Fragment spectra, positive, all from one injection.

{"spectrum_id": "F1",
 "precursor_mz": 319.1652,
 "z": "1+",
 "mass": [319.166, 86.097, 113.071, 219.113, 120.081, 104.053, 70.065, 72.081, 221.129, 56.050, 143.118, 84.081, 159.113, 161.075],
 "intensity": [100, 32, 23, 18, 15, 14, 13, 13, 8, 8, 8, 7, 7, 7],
 "annotation": ["precursor", "C5H12N+", "C5H9N2O+", "C12H15N2O2+ loss of C5H8O2", "C8H10N+ loss of C9H13NO4", "", "C4H8N+", "C4H10N+", "C12H17N2O2+ loss of C5H6O2", "C3H6N+", "C7H15N2O+ loss of C10H8O3", "C5H10N+", "C7H15N2O2+ loss of C10H8O2", ""]}
Assignment: Best ion formula, uncertain: C17H23N2O4+. A better scan would help confirm this. Elutes at 2.3 min.

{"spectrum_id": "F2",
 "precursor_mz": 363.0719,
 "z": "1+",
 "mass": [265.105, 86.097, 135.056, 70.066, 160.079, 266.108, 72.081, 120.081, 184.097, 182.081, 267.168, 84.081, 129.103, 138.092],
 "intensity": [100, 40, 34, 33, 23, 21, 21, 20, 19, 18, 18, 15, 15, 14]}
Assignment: Fragments with one fitting formula: 138.092 C8H12NO+, 129.103 C6H13N2O+, 120.081 C8H10N+, 86.097 C5H12N+, 84.081 C5H10N+, 72.081 C4H10N+, 70.066 C4H8N+. Commonly read as 120.081 (phenylalanine immonium), 86.097 (leucine or isoleucine immonium), 84.081 (lysine or pipecolate immonium), though other structures fit. Elutes at 2.4 min.

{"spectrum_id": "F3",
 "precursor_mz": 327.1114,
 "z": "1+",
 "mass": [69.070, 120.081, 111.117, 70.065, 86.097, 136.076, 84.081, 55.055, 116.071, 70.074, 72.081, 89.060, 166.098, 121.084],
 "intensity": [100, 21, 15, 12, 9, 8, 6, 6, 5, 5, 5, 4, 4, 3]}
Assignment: Fragments with one fitting formula: 136.076 C8H10NO+, 120.081 C8H10N+, 116.071 C5H10NO2+, 111.117 C8H15+, 86.097 C5H12N+, 84.081 C5H10N+, 70.065 C4H8N+, 69.070 C5H9+, 55.055 C4H7+. Commonly read as 120.081 (phenylalanine immonium), though other structures fit. Elutes at 2.5 min.

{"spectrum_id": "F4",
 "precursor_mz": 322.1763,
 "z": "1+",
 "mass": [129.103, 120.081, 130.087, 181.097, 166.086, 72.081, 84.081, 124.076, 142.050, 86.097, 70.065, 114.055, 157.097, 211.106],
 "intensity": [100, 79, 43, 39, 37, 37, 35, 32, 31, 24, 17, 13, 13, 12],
 "annotation": ["C6H13N2O+ loss of C10H11NO3", "C8H10N+", "C6H12NO2+ loss of C10H12N2O2", "C9H13N2O2+ loss of C7H11NO2", "C9H12NO2+ loss of C7H12N2O2", "C4H10N+", "C5H10N+", "C7H10NO+ loss of C9H14N2O3", "C6H8NO3+ loss of C10H16N2O", "C5H12N+", "C4H8N+", "C5H8NO2+", "C7H13N2O2+ loss of C9H11NO2", ""]}
Assignment: Likely formula C16H23N3O4 ([M+H]+, ion C16H24N3O4+). Elutes at 2.5 min.

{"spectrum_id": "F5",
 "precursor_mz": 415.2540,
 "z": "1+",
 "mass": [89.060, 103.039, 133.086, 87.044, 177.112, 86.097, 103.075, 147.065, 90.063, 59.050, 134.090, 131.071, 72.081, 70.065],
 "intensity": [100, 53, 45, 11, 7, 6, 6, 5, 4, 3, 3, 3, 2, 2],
 "annotation": ["C4H9O2+ from *CCOCCO", "C4H7O3+", "C6H13O3+ from *CCOCCOCCO", "C4H7O2+", "C8H17O4+ from *CCOCCOCCOCCO", "", "C5H11O2+", "C6H11O4+", "", "", "", "", "", ""]}
Assignment: Likely Nonaethylene glycol, OCCOCCOCCOCCOCCOCCOCCOCCOCCO (C18H38O10, [M+H]+). Class: Organooxygen compounds. Elutes at 2.5 min.
Ranked candidates for C18H38O10 [M+H]+: Nonaethylene glycol, OCCOCCOCCOCCOCCOCCOCCOCCOCCO 81%; not listed 19%

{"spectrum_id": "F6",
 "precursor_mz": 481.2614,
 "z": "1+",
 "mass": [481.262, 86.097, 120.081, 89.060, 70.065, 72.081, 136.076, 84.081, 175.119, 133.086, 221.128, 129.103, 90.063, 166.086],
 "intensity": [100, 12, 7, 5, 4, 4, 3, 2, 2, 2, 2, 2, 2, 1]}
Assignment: Fragments with one fitting formula: 136.076 C8H10NO+, 133.086 C6H13O3+, 129.103 C6H13N2O+, 120.081 C8H10N+, 89.060 C4H9O2+, 86.097 C5H12N+, 84.081 C5H10N+, 72.081 C4H10N+, 70.065 C4H8N+. Commonly read as 136.076 (tyrosine immonium), 133.086 (polyethylene glycol unit), 120.081 (phenylalanine immonium), though other structures fit. Elutes at 2.6 min.

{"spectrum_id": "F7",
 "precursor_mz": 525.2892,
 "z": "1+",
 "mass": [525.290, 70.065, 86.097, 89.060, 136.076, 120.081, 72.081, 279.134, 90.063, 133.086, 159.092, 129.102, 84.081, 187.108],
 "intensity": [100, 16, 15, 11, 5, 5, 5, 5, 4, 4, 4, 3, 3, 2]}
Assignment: Fragments with one fitting formula: 159.092 C10H11N2+, 136.076 C8H10NO+, 133.086 C6H13O3+, 129.102 C6H13N2O+, 120.081 C8H10N+, 89.060 C4H9O2+, 86.097 C5H12N+, 84.081 C5H10N+, 72.081 C4H10N+, 70.065 C4H8N+. Commonly read as 159.092 (tryptophan immonium), 136.076 (tyrosine immonium), 133.086 (polyethylene glycol unit), though other structures fit. Elutes at 2.7 min.

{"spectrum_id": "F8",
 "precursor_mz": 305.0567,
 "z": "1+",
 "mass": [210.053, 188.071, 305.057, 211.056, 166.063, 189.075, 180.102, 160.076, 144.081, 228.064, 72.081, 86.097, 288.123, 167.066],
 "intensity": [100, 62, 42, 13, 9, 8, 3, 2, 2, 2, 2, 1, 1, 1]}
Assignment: Candidate ion formulas, none certain: C12H14N2NaO4S+, score 0.10. Elutes at 2.7 min.

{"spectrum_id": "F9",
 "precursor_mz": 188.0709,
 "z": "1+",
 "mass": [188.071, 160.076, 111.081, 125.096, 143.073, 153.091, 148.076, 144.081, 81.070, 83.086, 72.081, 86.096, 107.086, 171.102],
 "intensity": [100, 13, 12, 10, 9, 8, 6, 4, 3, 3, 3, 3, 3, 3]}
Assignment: Best ion formula, uncertain: C11H10NO2+. Elutes at 2.7 min.

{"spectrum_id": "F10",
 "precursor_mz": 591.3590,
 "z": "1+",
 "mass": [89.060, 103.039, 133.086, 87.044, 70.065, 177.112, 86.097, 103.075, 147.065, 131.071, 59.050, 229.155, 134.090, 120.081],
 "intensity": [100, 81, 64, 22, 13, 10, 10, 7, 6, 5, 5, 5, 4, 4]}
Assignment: Fragments with one fitting formula: 147.065 C6H11O4+, 133.086 C6H13O3+, 131.071 C6H11O3+, 103.075 C5H11O2+, 103.039 C4H7O3+, 89.060 C4H9O2+, 87.044 C4H7O2+, 86.097 C5H12N+, 70.065 C4H8N+. Commonly read as 133.086 (polyethylene glycol unit), 89.060 (polyethylene glycol unit), though other structures fit. Elutes at 2.8 min.

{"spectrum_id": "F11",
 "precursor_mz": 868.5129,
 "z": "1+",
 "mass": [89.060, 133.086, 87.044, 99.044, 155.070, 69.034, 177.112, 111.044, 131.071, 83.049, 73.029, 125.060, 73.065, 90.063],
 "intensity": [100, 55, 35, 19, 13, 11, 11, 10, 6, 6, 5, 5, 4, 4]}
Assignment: Fragments with one fitting formula: 155.070 C8H11O3+, 133.086 C6H13O3+, 131.071 C6H11O3+, 111.044 C6H7O2+, 99.044 C5H7O2+, 89.060 C4H9O2+, 87.044 C4H7O2+, 83.049 C5H7O+, 73.029 C3H5O2+, 69.034 C4H5O+. Commonly read as 133.086 (polyethylene glycol unit), 89.060 (polyethylene glycol unit), though other structures fit. Elutes at 3.0 min.

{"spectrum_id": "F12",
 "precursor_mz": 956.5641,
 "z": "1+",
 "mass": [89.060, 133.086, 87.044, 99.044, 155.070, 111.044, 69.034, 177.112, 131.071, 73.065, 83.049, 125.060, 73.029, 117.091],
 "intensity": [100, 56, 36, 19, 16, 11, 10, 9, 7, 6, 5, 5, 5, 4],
 "annotation": ["C4H9O2+", "C6H13O3+", "C4H7O2+", "C5H7O2+", "C8H11O3+", "C6H7O2+", "C4H5O+", "C8H17O4+", "C6H11O3+", "C4H9O+", "C5H7O+", "C7H9O2+", "C3H5O2+", "C6H13O2+"]}
Assignment: Best ion formula, uncertain: C42H86NO22+. Elutes at 3.1 min.
Ranked candidates for C42H82O22 [M+NH4]+: OCCOCCOCCOCCOCCOCCOCCOCCOCCOC1COC2C(OCCOCCOCCOCCOCCOCCOCCOCCOCCO)COC12 (in silico) 11%; not listed 89%

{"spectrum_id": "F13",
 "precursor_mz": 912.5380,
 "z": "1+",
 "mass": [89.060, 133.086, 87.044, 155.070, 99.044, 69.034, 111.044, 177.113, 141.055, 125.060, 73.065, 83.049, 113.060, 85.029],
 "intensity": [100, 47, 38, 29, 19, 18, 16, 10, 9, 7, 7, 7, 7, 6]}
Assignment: Fragments with one fitting formula: 155.070 C8H11O3+, 141.055 C7H9O3+, 133.086 C6H13O3+, 125.060 C7H9O2+, 113.060 C6H9O2+, 111.044 C6H7O2+, 99.044 C5H7O2+, 89.060 C4H9O2+, 87.044 C4H7O2+, 85.029 C4H5O2+, 83.049 C5H7O+, 73.065 C4H9O+, 69.034 C4H5O+. Commonly read as 133.086 (polyethylene glycol unit), 89.060 (polyethylene glycol unit), though other structures fit. Elutes at 3.1 min.

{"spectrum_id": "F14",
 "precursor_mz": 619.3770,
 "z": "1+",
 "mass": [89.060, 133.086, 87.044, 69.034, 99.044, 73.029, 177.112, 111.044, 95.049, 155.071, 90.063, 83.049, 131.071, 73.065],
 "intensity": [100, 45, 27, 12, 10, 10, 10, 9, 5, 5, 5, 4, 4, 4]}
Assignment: Fragments with one fitting formula: 133.086 C6H13O3+, 111.044 C6H7O2+, 99.044 C5H7O2+, 89.060 C4H9O2+, 87.044 C4H7O2+, 73.029 C3H5O2+, 69.034 C4H5O+. Commonly read as 133.086 (polyethylene glycol unit), 89.060 (polyethylene glycol unit), though other structures fit. Elutes at 3.2 min.

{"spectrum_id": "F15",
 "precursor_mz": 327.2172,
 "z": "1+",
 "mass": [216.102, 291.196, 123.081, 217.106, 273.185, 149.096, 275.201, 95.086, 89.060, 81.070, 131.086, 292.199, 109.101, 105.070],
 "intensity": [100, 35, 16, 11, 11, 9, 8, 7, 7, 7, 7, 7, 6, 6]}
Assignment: Ion formula C18H31O5+; adduct and structure open. A better scan would help confirm this. Much of the strong signal is not assigned to this ion. Elutes at 3.5 min.

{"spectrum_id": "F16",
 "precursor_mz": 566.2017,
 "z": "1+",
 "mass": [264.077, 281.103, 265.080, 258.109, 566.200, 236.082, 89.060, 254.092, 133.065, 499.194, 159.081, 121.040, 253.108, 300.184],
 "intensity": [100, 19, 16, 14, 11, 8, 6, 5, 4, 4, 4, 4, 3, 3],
 "annotation": ["C15H10N3O2+", "C15H13N4O2+", "", "C16H14F2N+", "precursor", "C14H10N3O+", "", "C14H12N3O2+", "C9H9O+", "C29H25F2N4O2+ loss of H2FNO2", "", "", "", ""]}
Assignment: Best ion formula, uncertain: C29H27F3N5O4+. Elutes at 3.6 min.
Ranked candidates for C29H26F3N5O4 [M+H]+: CC1C(c2ccccc2O)CC(NC(=O)c2cnc3c(c2)CC2(C3)C(=O)Nc3ncccc32)C(=O)N1CC(F)(F)F (in silico) 5%; CC1N(CC(F)(F)F)C(=O)C(NC(=O)c2cnc3c(c2)CC2(C3)C(=O)Nc3ncccc32)CC1(O)c1ccccc1 (in silico) 5%; O=C(NC1CC(c2ccccc2)C(CO)N(CC(F)(F)F)C1=O)c1cnc2c(c1)CC1(C2)C(=O)Nc2ncccc21 (in silico) 3%; not listed 87%

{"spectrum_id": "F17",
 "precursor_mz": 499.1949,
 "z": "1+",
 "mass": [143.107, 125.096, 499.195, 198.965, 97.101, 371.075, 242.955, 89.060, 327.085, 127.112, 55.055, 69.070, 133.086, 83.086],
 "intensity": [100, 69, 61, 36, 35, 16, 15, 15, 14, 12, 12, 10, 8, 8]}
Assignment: Fragments with one fitting formula: 143.107 C8H15O2+, 133.086 C6H13O3+, 127.112 C8H15O+, 125.096 C8H13O+, 97.101 C7H13+, 89.060 C4H9O2+, 83.086 C6H11+, 69.070 C5H9+, 55.055 C4H7+. Elutes at 3.6 min.

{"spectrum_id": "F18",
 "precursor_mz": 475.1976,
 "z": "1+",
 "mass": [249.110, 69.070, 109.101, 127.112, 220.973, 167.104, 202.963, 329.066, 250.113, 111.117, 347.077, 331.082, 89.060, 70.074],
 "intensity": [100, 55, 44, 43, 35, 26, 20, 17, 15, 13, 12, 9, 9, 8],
 "annotation": ["C12H18NaO4+", "C5H9+", "C8H13+", "C8H15O+", "C4H6NaO7S+", "C8H16NaO2+", "C4H4NaO6S+", "C12H18NaO7S+ loss of C8H18O2", "", "C8H15+", "C12H20NaO8S+ loss of C8H16O", "C12H20NaO7S+ loss of C8H16O2", "C4H9O2+", ""]}
Assignment: Best ion formula, uncertain: C20H36NaO9S+. Elutes at 3.7 min.

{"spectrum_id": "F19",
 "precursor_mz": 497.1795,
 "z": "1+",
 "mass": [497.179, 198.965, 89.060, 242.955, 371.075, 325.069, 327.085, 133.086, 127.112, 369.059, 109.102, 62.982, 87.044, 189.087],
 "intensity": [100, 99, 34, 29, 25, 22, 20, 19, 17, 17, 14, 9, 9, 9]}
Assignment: Fragments with one fitting formula: 133.086 C6H13O3+, 127.112 C8H15O+, 109.102 C8H13+, 89.060 C4H9O2+, 87.044 C4H7O2+. Commonly read as 133.086 (polyethylene glycol unit), 89.060 (polyethylene glycol unit), though other structures fit. Elutes at 3.7 min.

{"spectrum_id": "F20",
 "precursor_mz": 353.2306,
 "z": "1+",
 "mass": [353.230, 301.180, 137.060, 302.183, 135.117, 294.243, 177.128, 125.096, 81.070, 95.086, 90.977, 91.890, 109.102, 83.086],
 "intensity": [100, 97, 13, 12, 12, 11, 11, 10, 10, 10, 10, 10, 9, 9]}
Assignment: Fragments with one fitting formula: 137.060 C8H9O2+, 135.117 C10H15+, 125.096 C8H13O+, 109.102 C8H13+, 95.086 C7H11+, 83.086 C6H11+, 81.070 C6H9+. Elutes at 3.7 min.

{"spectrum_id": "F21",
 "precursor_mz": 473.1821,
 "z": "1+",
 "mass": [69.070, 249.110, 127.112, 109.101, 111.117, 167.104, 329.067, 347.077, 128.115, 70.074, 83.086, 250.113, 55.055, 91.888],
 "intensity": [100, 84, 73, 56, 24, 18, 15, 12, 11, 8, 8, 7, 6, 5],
 "annotation": ["C5H9+", "C12H18NaO4+", "C8H15O+", "C8H13+", "C8H15+", "C8H16NaO2+", "C12H18NaO7S+ loss of C8H16O2", "C12H20NaO8S+ loss of C8H14O", "", "", "C6H11+", "", "C4H7+", ""]}
Assignment: Likely formula C20H34O9S ([M+Na]+, ion C20H34NaO9S+). Elutes at 3.8 min.

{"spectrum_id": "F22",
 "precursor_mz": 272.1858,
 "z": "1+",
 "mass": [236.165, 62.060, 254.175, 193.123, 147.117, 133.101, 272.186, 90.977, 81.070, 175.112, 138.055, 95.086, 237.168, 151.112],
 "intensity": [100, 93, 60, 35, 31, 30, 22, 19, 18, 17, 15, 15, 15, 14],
 "annotation": ["C14H22NO2+ loss of 2 H2O", "C2H8NO+", "C14H24NO3+ loss of H2O", "C12H17O2+ loss of C2H9NO2", "C11H15+ loss of C3H11NO4", "C10H13+ loss of C4H13NO4", "precursor", "", "C6H9+ loss of C8H17NO4", "C12H15O+ loss of C2H11NO3", "C7H8NO2+ loss of C7H18O2", "C7H11+ loss of C7H15NO4", "", "C10H15O+ loss of C4H11NO3"]}
Assignment: Tentatively the lipid NAE 12:2;O2 (C14H25NO4, [M+H]+). Elutes at 3.8 min.

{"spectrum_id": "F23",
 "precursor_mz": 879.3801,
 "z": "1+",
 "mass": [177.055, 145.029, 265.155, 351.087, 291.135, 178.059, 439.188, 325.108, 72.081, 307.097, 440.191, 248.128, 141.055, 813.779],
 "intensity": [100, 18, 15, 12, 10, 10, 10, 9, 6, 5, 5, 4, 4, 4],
 "annotation": ["C10H9O3+", "C9H5O2+", "C14H21N2O3+", "C20H15O6+", "C15H19N2O4+", "", "C24H27N2O6+", "C19H17O5+", "C4H10N+", "C19H15O4+", "", "C14H18NO3+", "C7H9O3+", ""]}
Assignment: Likely formula C48H54N4O12 ([M+H]+, ion C48H55N4O12+). Elutes at 3.9 min.

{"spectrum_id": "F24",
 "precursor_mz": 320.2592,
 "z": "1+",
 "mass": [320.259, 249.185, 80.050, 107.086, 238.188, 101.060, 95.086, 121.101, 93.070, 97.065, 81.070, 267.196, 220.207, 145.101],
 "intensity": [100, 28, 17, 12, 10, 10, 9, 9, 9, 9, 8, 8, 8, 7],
 "annotation": ["precursor", "C16H25O2+ loss of C4H9N", "C5H6N+", "C8H11+", "", "C5H9O2+", "C7H11+", "C9H13+ loss of C11H21NO2", "C7H9+", "C6H9O+", "C6H9+", "", "C15H26N+ loss of C5H8O2", "C11H13+ loss of C9H21NO2"]}
Assignment: Best ion formula, uncertain: C20H34NO2+. Elutes at 4.0 min.
Ranked candidates for C20H34NO2 [M]+: 15-pyridin-1-ium-1-ylpentadecanoic acid, O=C(O)CCCCCCCCCCCCCC[n+]1ccccc1 16%; not listed 84%

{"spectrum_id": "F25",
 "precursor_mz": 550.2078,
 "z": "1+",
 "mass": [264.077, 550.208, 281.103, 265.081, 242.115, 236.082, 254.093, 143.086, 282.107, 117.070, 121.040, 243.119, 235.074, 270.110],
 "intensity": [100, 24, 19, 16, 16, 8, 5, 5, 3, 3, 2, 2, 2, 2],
 "annotation": ["C15H10N3O2+ from *C(=O)c1cnc2c(c1)CC1(C2)C(=O)Nc2ncccc21", "precursor", "C15H13N4O2+ from *NC(=O)c1cnc2c(c1)CC1(C2)C(=O)Nc2ncccc21", "", "C13H15F3N+", "C14H10N3O+ from *c1cnc2c(c1)CC1(C2)C(=O)Nc2ncccc21", "C14H12N3O2+", "C11H11+", "", "", "", "", "", ""]}
Assignment: Likely Ubrogepant, CC1C(c2ccccc2)CC(NC(=O)c2cnc3c(c2)CC2(C3)C(=O)Nc3ncccc32)C(=O)N1CC(F)(F)F (C29H26F3N5O3, [M+H]+). Elutes at 4.2 min.
Ranked candidates for C29H26F3N5O3 [M+H]+: Ubrogepant, CC1C(c2ccccc2)CC(NC(=O)c2cnc3c(c2)CC2(C3)C(=O)Nc3ncccc32)C(=O)N1CC(F)(F)F 83%; not listed 17%

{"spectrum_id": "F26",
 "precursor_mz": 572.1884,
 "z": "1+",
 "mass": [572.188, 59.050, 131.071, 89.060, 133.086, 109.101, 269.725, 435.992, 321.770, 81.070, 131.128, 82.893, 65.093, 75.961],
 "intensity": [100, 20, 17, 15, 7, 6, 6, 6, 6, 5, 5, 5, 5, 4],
 "annotation": ["precursor", "C3H7O+", "", "", "", "C8H13+", "", "", "", "C6H9+", "", "", "", ""]}
Assignment: Likely Ubrogepant, CC1C(c2ccccc2)CC(NC(=O)c2cnc3c(c2)CC2(C3)C(=O)Nc3ncccc32)C(=O)N1CC(F)(F)F (C29H26F3N5O3, [M+Na]+). Class: Carboxylic acids and derivatives. This ion alone may not settle the call. Elutes at 4.2 min.

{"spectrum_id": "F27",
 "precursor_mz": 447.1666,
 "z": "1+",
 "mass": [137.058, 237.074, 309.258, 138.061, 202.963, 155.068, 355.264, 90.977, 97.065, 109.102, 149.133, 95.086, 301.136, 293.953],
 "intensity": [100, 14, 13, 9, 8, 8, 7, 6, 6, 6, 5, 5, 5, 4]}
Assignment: Fragments with one fitting formula: 149.133 C11H17+, 109.102 C8H13+, 97.065 C6H9O+. Elutes at 4.3 min.

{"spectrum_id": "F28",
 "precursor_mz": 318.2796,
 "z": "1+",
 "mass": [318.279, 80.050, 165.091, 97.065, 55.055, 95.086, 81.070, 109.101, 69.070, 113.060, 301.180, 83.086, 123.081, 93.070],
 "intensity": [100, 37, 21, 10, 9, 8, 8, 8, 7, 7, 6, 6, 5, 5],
 "annotation": ["precursor", "C5H6N+", "", "C6H9O+", "C4H7+", "C7H11+", "C6H9+", "C8H13+", "C5H9+", "", "", "C6H11+", "C8H11O+ loss of C13H25N", "C7H9+"]}
Assignment: Best ion formula, uncertain: C21H36NO+. Elutes at 4.3 min.
Ranked candidates for C21H36NO [M]+: CC(=O)CCCCCCCCCCCCCC[n+]1ccccc1 (in silico) 6%; 16-pyridin-1-ium-1-ylhexadecanal, O=CCCCCCCCCCCCCCCC[n+]1ccccc1 5%; not listed 89%

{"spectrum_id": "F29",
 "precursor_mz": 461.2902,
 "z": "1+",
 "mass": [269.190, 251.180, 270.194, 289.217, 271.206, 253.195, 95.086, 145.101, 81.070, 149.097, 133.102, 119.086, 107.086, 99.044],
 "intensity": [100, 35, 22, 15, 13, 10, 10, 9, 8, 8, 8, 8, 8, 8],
 "annotation": ["C19H25O+ loss of C8H16O5", "C19H23+", "", "C19H29O2+ loss of C8H12O4", "C19H27O+ loss of C8H14O5", "C19H25+", "C7H11+", "C11H13+", "C6H9+", "C10H13O+", "C10H13+", "C9H11+", "C8H11+", "C5H7O2+"]}
Assignment: Likely formula C27H40O6 ([M+H]+, ion C27H41O6+). Elutes at 4.5 min.
